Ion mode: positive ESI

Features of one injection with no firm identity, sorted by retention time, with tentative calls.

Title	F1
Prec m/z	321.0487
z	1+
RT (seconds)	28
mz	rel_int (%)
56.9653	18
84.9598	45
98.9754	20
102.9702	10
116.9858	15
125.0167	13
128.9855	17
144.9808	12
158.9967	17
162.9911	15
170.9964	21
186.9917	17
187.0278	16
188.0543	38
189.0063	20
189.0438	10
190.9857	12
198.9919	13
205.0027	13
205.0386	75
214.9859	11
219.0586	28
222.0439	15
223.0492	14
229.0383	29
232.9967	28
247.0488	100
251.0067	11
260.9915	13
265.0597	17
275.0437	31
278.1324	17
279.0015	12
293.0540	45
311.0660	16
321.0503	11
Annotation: Neutral losses: CO to 293.0540, CH2O2 to 275.0437, C2H2O3 to 247.0488, C5H8O4 to 189.0063.

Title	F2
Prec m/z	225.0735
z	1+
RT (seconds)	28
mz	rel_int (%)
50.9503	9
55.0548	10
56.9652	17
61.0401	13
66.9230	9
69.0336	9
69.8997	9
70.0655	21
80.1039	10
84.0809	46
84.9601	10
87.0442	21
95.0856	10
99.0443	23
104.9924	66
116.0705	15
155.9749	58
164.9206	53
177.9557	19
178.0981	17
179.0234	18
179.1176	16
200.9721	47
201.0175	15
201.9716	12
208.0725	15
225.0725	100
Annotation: Fragments with one fitting formula: 116.0705 C5H10NO2+, 99.0443 C5H7O2+, 95.0856 C7H11+, 87.0442 C4H7O2+, 70.0655 C4H8N+, 69.0336 C4H5O+, 55.0548 C4H7+. Commonly read as 70.0655 (proline immonium), though other structures fit.

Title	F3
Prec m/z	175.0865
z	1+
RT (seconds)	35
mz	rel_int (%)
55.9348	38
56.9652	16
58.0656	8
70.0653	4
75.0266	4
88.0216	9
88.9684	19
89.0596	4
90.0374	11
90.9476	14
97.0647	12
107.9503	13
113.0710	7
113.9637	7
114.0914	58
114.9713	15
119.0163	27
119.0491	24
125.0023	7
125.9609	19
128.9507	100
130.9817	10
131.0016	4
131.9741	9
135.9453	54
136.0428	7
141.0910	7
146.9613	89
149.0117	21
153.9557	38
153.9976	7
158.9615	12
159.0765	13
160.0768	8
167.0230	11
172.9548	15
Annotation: Fragments with one fitting formula: 97.0647 C6H9O+, 58.0656 C3H8N+.
